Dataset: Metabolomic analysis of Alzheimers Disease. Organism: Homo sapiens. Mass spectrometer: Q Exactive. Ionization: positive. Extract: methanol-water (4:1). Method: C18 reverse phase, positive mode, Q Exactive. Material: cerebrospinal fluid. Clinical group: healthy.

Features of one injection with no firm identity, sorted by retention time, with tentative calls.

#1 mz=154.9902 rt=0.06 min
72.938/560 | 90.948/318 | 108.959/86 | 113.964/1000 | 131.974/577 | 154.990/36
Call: Likely inorganic or metal-containing ion. (p = 0.80)

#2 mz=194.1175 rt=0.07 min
58.066/174 (C3H8N+) | 107.049/27 (C7H7O+ (C4H9NO lost)) | 111.969/32 | 129.979/23 | 135.044/572 (C8H7O2+ (C3H9N lost)) | 194.118/1000 (C11H16NO2+ (precursor))
Call: [M]+ of C11H16NO2; best candidate, uncertain: (4-carboxyphenyl)methyl-trimethylazanium, C[N+](C)(C)Cc1ccc(C(=O)O)cc1. (p = 0.58).
Possible structures for C11H16NO2 [M]+ (probability): (4-carboxyphenyl)methyl-trimethylazanium, C[N+](C)(C)Cc1ccc(C(=O)O)cc1 0.58 | (3-carboxyphenyl)methyl-trimethylazanium, C[N+](C)(C)Cc1cccc(C(=O)O)c1 0.06 | other 0.36

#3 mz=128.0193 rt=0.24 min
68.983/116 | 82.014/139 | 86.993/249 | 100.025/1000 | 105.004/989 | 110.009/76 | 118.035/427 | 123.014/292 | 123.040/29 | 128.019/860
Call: Reads as magnesium adduct ion (MgC3H6NO3+). (p = 0.73)

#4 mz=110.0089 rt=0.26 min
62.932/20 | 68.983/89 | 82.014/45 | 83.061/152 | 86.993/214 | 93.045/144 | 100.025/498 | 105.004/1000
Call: Reads as magnesium adduct ion (MgC3H4NO2+). (p = 0.80)

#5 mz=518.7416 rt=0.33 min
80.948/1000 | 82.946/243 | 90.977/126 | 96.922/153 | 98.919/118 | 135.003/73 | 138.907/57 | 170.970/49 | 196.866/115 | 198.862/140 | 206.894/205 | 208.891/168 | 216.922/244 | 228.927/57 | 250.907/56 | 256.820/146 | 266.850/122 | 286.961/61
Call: Likely inorganic or metal-containing ion. (p = 0.80)

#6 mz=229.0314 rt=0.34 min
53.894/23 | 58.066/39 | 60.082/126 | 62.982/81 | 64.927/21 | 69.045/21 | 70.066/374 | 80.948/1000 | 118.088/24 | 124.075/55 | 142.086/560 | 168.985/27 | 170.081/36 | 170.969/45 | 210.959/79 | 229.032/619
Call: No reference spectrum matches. No confident formula.

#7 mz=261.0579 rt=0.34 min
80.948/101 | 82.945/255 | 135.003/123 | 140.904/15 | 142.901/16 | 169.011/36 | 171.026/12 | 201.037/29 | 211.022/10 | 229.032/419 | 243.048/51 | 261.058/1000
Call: Ion C8H14NaO8+, likely [M+Na]+ of C8H14O8; structure open.

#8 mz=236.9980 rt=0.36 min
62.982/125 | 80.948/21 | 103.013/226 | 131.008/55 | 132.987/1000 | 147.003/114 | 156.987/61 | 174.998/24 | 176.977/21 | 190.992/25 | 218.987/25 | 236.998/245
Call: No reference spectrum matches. Tentative formulas, best first: C7H10O5PS+, score 0.30.
